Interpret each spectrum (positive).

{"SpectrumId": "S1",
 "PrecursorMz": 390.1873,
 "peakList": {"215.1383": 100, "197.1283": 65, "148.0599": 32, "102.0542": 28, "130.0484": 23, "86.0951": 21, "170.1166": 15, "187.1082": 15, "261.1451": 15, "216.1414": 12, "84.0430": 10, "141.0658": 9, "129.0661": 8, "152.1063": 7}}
[M+H]+ of C16H27N3O8; a weak lead is Glu-Leu-Glu, CC(C)CC(NC(=O)C(N)CCC(=O)O)C(=O)NC(CCC(=O)O)C(=O)O or something close to it. Likely class: Polypeptides. RT 0.6 min.
Ranked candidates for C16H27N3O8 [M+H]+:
- Glu-Leu-Glu, CC(C)CC(NC(=O)C(N)CCC(=O)O)C(=O)NC(CCC(=O)O)C(=O)O, p=0.60
- Glu-Ile-Glu, CCC(C)C(NC(=O)C(N)CCC(=O)O)C(=O)NC(CCC(=O)O)C(=O)O, p=0.04
- something else, p=0.36
Peak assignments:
- m/z 261.1451 C11H21N2O5+
- m/z 215.1383 C10H19N2O3+
- m/z 197.1283 C10H17N2O2+
- m/z 187.1082 C8H15N2O3+
- m/z 170.1166 C9H16NO2+
- m/z 152.1063 C9H14NO+
- m/z 148.0599 C5H10NO4+
- m/z 141.0658 C6H9N2O2+
- m/z 130.0484 C5H8NO3+
- m/z 129.0661 C5H9N2O2+
- m/z 102.0542 C4H8NO2+
- m/z 86.0951 C5H12N+
- m/z 84.0430 C4H6NO+

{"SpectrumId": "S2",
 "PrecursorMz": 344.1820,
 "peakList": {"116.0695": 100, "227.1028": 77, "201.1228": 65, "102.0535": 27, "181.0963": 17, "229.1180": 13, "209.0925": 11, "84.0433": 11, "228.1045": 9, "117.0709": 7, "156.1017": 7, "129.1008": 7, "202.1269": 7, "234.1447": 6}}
[M+H]+ of C15H25N3O6; a weak lead is Glu-Val-Pro, CC(C)C(NC(=O)C(N)CCC(=O)O)C(=O)N1CCCC1C(=O)O or something close to it. Likely class: Carboxylic acids and derivatives. RT 0.6 min.
Ranked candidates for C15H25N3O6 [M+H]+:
- Glu-Val-Pro, CC(C)C(NC(=O)C(N)CCC(=O)O)C(=O)N1CCCC1C(=O)O, p=0.54
- something else, p=0.46
Peak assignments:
- m/z 234.1447 C9H20N3O4+
- m/z 229.1180 C10H17N2O4+
- m/z 227.1028 C10H15N2O4+
- m/z 209.0925 C10H13N2O3+
- m/z 201.1228 C9H17N2O3+
- m/z 181.0963 C9H13N2O2+
- m/z 156.1017 C8H14NO2+
- m/z 129.1008 C6H13N2O+
- m/z 116.0695 C5H10NO2+
- m/z 102.0535 C4H8NO2+
- m/z 84.0433 C4H6NO+

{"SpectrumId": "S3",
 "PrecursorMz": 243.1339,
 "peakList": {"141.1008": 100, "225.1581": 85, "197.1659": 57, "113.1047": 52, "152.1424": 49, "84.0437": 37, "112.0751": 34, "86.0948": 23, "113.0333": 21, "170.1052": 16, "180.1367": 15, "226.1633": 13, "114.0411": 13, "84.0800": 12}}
Ion C11H19N2O4+, likely [M+H]+ of C11H18N2O4; structure open. RT 0.7 min.
Peak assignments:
- m/z 152.1424 C10H18N+
- m/z 141.1008 C7H13N2O+
- m/z 113.0333 C4H5N2O2+
- m/z 112.0751 C6H10NO+
- m/z 86.0948 C5H12N+
- m/z 84.0800 C5H10N+
- m/z 84.0437 C4H6NO+

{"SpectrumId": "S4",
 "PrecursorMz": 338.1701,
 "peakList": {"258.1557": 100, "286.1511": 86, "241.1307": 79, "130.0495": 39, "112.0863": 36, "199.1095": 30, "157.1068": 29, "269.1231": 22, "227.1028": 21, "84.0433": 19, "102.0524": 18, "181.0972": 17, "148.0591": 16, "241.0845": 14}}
Small ions: 130.0495 C5H8NO3+. Formula candidates: C16H24N3O5+, score 0.18. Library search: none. RT 0.7 min.

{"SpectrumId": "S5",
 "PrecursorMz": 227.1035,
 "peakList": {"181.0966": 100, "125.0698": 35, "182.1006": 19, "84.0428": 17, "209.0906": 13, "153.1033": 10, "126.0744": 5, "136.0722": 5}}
[M+H]+ of C10H14N2O4; a weak lead is Cyclo(Pro-Glu), O=C(O)CCC1NC(=O)C2CCCN2C1=O or something close to it. Likely class: Carboxylic acids and derivatives. RT 0.7 min.
Ranked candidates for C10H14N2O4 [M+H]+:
- Cyclo(Pro-Glu), O=C(O)CCC1NC(=O)C2CCCN2C1=O, p=0.53
- CC(C(=O)O)N1CC(=O)N2CCCC2C1=O, p=0.04
- something else, p=0.43
Peak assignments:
- m/z 209.0906 C10H13N2O3+
- m/z 181.0966 C9H13N2O2+
- m/z 125.0698 C6H9N2O+
- m/z 84.0428 C4H6NO+

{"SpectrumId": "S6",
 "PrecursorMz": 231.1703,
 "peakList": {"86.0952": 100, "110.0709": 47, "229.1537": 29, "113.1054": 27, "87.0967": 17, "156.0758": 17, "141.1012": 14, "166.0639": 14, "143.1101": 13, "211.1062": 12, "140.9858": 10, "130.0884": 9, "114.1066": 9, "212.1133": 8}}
Tentative composition C11H23N2O3+. Likely class: Carboxylic acids and derivatives. RT 0.7 min.
Peak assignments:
- m/z 141.1012 C7H13N2O+
- m/z 86.0952 C5H12N+

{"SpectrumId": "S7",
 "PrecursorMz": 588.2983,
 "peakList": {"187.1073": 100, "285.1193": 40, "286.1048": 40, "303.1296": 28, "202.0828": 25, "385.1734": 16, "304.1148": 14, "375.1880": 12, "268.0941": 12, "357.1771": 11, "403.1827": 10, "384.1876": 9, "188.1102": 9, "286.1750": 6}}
Ion C24H42N7O10+, likely [M+H]+ of C24H41N7O10; structure open. Likely class: Carboxylic acids and derivatives. RT 0.9 min.
Peak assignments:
- m/z 187.1073 C8H15N2O3+

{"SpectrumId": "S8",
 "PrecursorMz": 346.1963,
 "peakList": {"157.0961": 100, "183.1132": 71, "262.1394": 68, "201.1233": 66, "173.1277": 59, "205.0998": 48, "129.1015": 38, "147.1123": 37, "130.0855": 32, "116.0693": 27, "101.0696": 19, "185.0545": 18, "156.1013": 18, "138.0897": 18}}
Ion C15H28N3O6+, likely [M+H]+ of C15H27N3O6; structure open. A better scan would help confirm this. RT 0.9 min.
Ranked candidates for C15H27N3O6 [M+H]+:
- Glu-Val-Val, CC(C)C(NC(=O)C(NC(=O)C(N)CCC(=O)O)C(C)C)C(=O)O, p=0.34
- something else, p=0.66
Peak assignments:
- m/z 262.1394 C10H20N3O5+
- m/z 201.1233 C9H17N2O3+
- m/z 185.0545 C7H9N2O4+
- m/z 183.1132 C9H15N2O2+
- m/z 173.1277 C8H17N2O2+
- m/z 157.0961 C7H13N2O2+
- m/z 156.1013 C8H14NO2+
- m/z 147.1123 C6H15N2O2+
- m/z 138.0897 C8H12NO+
- m/z 130.0855 C6H12NO2+
- m/z 129.1015 C6H13N2O+
- m/z 116.0693 C5H10NO2+
- m/z 101.0696 C4H9N2O+

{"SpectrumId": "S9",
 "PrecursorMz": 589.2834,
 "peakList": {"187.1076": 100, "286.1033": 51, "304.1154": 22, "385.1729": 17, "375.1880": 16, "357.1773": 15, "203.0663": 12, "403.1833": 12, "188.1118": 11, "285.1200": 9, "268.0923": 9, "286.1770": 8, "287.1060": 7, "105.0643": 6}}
Tentative composition C24H41N6O11+. RT 0.9 min.
Peak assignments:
- m/z 286.1033 C11H16N3O6+
- m/z 268.0923 C11H14N3O5+
- m/z 187.1076 C8H15N2O3+

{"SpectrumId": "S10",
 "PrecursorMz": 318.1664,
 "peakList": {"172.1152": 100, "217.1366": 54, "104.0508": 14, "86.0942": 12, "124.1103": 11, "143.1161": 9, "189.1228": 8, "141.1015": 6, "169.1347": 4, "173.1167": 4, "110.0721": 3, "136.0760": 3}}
Composition C13H24N3O6+; not identified further. A better scan would help confirm this. Some main peaks are unassigned, so the spectrum may be mixed. RT 1.0 min.

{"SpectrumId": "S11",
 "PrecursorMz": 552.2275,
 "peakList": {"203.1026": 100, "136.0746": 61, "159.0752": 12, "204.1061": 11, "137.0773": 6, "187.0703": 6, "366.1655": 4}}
[M+H]+ of C24H33N5O10; a weak lead is CC(NC(=O)C(N)CC(=O)O)C(=O)NC(Cc1ccc(O)cc1)C(=O)N1CCCC1C(=O)NC(CO)C(=O)O or something close to it. Likely class: Polypeptides. RT 1.0 min.
Ranked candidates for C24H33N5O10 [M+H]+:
- CC(NC(=O)C(N)CC(=O)O)C(=O)NC(Cc1ccc(O)cc1)C(=O)N1CCCC1C(=O)NC(CO)C(=O)O, p=0.55
- something else, p=0.45
Peak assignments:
- m/z 203.1026 C8H15N2O4+
- m/z 187.0703 C7H11N2O4+
- m/z 159.0752 C6H11N2O3+
- m/z 136.0746 C8H10NO+

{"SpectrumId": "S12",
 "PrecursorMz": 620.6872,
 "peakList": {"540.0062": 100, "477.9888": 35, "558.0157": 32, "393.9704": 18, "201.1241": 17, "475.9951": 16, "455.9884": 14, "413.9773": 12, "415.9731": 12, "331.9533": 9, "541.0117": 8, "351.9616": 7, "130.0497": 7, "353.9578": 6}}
Small ions: 130.0497 C5H8NO3+. Formula: undetermined. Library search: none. RT 1.1 min.

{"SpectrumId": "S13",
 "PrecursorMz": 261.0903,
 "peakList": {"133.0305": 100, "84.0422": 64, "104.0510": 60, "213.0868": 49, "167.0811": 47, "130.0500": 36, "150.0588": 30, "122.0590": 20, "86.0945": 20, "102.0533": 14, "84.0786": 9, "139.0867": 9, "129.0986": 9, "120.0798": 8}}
Ion C10H17N2O4S+, likely [M+H]+ of C10H16N2O4S; structure open. Likely class: Carboxylic acids and derivatives. RT 1.1 min.
Ranked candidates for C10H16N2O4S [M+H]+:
- PyroGlu-Met, CSCCC(NC(=O)C1CCC(=O)N1)C(=O)O, p=0.37
- something else, p=0.63
Peak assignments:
- m/z 213.0868 C9H13N2O4+
- m/z 167.0811 C8H11N2O2+
- m/z 150.0588 C5H12NO2S+
- m/z 139.0867 C7H11N2O+
- m/z 133.0305 C5H9O2S+
- m/z 130.0500 C5H8NO3+
- m/z 122.0590 C7H8NO+
- m/z 120.0798 C8H10N+
- m/z 102.0533 C4H8NO2+

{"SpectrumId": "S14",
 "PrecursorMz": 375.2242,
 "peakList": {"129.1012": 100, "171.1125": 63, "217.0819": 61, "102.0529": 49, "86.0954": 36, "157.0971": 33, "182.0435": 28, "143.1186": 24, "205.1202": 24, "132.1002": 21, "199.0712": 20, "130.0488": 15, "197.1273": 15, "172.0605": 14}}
Ion C16H31N4O6+, likely [M+H]+ of C16H30N4O6; structure open. RT 1.1 min.
Peak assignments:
- m/z 217.0819 C8H13N2O5+
- m/z 199.0712 C8H11N2O4+
- m/z 197.1273 C10H17N2O2+
- m/z 182.0435 C8H8NO4+
- m/z 172.0605 C7H10NO4+
- m/z 171.1125 C8H15N2O2+
- m/z 157.0971 C7H13N2O2+
- m/z 143.1186 C7H15N2O+
- m/z 130.0488 C5H8NO3+
- m/z 129.1012 C6H13N2O+
- m/z 86.0954 C5H12N+

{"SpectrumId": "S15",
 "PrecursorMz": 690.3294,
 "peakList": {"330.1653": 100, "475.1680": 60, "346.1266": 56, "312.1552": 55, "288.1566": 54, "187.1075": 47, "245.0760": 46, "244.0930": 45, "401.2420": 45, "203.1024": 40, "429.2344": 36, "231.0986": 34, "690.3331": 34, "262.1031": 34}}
Ion C28H48N7O13+, likely [M+H]+ of C28H47N7O13; structure open. RT 1.2 min.
Peak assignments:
- m/z 690.3331 C28H48N7O13+ precursor
- m/z 475.1680 C18H27N4O11+
- m/z 401.2420 C23H33N2O4+
- m/z 187.1075 C8H15N2O3+

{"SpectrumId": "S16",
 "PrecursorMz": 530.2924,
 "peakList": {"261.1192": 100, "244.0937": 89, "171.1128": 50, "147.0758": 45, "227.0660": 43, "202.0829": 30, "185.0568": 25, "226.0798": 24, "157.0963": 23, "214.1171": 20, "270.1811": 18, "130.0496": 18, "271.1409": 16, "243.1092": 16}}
[M+H]+ of C22H39N7O8; a weak lead is CCC(C)C(N)C(=O)NCC(=O)NC(C(=O)NC(CC(N)=O)C(=O)NC(CCC(N)=O)C(=O)O)C(C)C or something close to it. Likely class: Polypeptides. RT 1.2 min.
Ranked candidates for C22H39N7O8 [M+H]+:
- CCC(C)C(N)C(=O)NCC(=O)NC(C(=O)NC(CC(N)=O)C(=O)NC(CCC(N)=O)C(=O)O)C(C)C, p=0.14
- CC(C)CC(N)C(=O)NCC(=O)NC(C(=O)NC(CC(N)=O)C(=O)NC(CCC(N)=O)C(=O)O)C(C)C (in silico), p=0.03
- something else, p=0.83
Peak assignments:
- m/z 270.1811 C13H24N3O3+
- m/z 261.1192 C9H17N4O5+
- m/z 214.1171 C9H16N3O3+
- m/z 185.0568 C8H5N6+
- m/z 171.1128 C8H15N2O2+
- m/z 157.0963 C7H13N2O2+
- m/z 147.0758 C5H11N2O3+
- m/z 130.0496 C5H8NO3+

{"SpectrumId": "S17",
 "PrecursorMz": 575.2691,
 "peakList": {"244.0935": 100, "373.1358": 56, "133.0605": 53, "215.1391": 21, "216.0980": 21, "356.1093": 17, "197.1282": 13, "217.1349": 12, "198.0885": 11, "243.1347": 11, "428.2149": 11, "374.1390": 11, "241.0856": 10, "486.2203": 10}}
Tentative composition C23H39N6O11+. This spectrum alone may not be enough to confirm it. RT 1.3 min.
Peak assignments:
- m/z 373.1358 C14H21N4O8+
- m/z 356.1093 C14H18N3O8+
- m/z 241.0856 C15H13O3+
- m/z 216.0980 C8H14N3O4+
- m/z 215.1391 C10H19N2O3+
- m/z 197.1282 C10H17N2O2+
- m/z 133.0605 C4H9N2O3+

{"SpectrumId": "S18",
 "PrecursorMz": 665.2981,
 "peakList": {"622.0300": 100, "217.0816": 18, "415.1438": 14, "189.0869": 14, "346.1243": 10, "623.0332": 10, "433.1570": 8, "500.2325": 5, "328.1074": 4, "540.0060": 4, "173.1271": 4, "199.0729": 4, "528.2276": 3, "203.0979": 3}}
Ion C26H45N6O14+, likely [M+H]+ of C26H44N6O14; structure open. Some main peaks are unassigned, so the spectrum may be mixed. RT 1.3 min.

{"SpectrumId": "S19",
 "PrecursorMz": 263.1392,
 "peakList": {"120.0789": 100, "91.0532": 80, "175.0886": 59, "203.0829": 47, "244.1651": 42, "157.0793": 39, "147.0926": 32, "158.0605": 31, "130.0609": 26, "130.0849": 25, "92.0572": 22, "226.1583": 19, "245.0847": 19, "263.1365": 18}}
Tentative composition C14H19N2O3+. RT 1.3 min.
Peak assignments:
- m/z 263.1365 C14H19N2O3+ precursor
- m/z 158.0605 C10H8NO+
- m/z 130.0849 C6H12NO2+
- m/z 91.0532 C7H7+

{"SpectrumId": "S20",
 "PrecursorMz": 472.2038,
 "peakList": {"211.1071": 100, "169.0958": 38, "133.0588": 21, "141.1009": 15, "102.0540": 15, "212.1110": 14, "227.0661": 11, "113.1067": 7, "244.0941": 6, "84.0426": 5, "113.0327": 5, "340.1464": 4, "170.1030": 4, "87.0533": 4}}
Tentative composition C19H30N5O9+. RT 1.3 min.
Peak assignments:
- m/z 227.0661 C9H11N2O5+
- m/z 211.1071 C10H15N2O3+
- m/z 169.0958 C8H13N2O2+
- m/z 141.1009 C7H13N2O+
- m/z 113.1067 C6H13N2+
- m/z 102.0540 C4H8NO2+

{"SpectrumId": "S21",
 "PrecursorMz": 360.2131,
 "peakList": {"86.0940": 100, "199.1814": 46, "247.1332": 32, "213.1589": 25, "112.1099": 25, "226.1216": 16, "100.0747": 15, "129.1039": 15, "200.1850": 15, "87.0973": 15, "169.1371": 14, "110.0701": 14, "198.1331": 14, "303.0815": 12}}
Composition C16H30N3O6+; not identified further. A better scan would help confirm this. RT 1.3 min.

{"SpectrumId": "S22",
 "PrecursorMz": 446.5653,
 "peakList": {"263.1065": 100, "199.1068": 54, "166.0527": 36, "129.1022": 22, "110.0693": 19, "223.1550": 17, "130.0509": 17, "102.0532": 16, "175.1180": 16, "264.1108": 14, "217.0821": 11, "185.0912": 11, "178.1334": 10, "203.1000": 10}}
Small ions: 102.0532 C4H8NO2+. Formula: undetermined. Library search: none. RT 1.3 min.

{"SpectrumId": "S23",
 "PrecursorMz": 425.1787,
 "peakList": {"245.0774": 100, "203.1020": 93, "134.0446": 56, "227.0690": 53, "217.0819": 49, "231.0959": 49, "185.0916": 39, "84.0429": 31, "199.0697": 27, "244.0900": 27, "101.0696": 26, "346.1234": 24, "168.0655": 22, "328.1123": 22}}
Small ions: 101.0696 C4H9N2O+. Formula: undetermined. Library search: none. RT 1.4 min.

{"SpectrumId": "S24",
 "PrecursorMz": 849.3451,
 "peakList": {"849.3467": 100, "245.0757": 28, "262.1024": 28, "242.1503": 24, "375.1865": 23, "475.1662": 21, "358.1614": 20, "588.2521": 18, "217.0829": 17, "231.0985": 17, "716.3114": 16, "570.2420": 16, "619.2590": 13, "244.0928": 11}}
Tentative composition C33H53N8O18+. RT 1.4 min.

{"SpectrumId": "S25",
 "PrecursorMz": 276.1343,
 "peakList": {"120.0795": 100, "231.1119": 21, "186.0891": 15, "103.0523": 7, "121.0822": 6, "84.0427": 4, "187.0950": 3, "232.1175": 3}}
[M+H]+ of C14H17N3O3; a weak lead is Cyclo(S-Phe-S-Gln), NC(=O)CCC1NC(=O)C(Cc2ccccc2)NC1=O or something close to it. Likely class: Carboxylic acids and derivatives. RT 1.4 min.
Ranked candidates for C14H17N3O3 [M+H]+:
- Cyclo(S-Phe-S-Gln), NC(=O)CCC1NC(=O)C(Cc2ccccc2)NC1=O, p=0.66
- something else, p=0.34
Peak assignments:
- m/z 231.1119 C13H15N2O2+
- m/z 186.0891 C12H12NO+
- m/z 120.0795 C8H10N+
- m/z 84.0427 C4H6NO+

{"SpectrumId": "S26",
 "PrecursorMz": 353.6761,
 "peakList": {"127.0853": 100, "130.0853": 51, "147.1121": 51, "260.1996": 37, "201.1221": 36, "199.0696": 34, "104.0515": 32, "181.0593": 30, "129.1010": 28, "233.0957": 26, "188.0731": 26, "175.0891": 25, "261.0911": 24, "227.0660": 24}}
Formula: undetermined. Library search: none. RT 1.5 min.

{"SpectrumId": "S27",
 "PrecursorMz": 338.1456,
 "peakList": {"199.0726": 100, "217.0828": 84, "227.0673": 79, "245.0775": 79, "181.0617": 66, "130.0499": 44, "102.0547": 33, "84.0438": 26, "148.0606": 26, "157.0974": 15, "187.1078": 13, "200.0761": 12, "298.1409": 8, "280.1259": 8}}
Small ions: 130.0499 C5H8NO3+, 102.0547 C4H8NO2+, 84.0438 C4H6NO+. Commonly read as 84.0438 (glutamate or glutamine fragment), though other structures fit. Formula: undetermined. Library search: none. RT 1.5 min.

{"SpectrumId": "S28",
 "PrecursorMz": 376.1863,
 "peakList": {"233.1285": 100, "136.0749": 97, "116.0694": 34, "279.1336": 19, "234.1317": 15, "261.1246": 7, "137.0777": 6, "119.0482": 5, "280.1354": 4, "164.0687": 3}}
[M+H]+ of C19H25N3O5; a weak lead is Pro-Tyr-Pro, O=C(NC(Cc1ccc(O)cc1)C(=O)N1CCCC1C(=O)O)C1CCCN1 or something close to it. Likely class: Polypeptides. RT 1.5 min.
Ranked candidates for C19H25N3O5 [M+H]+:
- Pro-Tyr-Pro, O=C(NC(Cc1ccc(O)cc1)C(=O)N1CCCC1C(=O)O)C1CCCN1, p=0.64
- Tyr-Pro-Pro, NC(Cc1ccc(O)cc1)C(=O)N1CCCC1C(=O)N1CCCC1C(=O)O, p=0.08
- something else, p=0.28
Peak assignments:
- m/z 279.1336 C14H19N2O4+
- m/z 233.1285 C13H17N2O2+
- m/z 136.0749 C8H10NO+
- m/z 119.0482 C8H7O+
- m/z 116.0694 C5H10NO2+

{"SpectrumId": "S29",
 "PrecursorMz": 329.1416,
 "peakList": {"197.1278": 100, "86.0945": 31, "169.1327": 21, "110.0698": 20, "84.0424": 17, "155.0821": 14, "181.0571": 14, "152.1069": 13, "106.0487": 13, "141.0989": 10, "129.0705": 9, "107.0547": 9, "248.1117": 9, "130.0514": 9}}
Small ions: 129.0705 C10H9+, 106.0487 C3H8NO3+. Formula: undetermined. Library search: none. RT 1.5 min.

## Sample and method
Organism or sample type: Staphylococcus aureus
Instrument: impact
Study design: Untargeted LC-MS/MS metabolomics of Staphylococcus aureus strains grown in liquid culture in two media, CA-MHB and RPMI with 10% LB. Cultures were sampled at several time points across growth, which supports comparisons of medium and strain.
Sample metadata: medium: CA-MHB; time: 3.75 h; method: positive polarity, MS2; strain: D712
Data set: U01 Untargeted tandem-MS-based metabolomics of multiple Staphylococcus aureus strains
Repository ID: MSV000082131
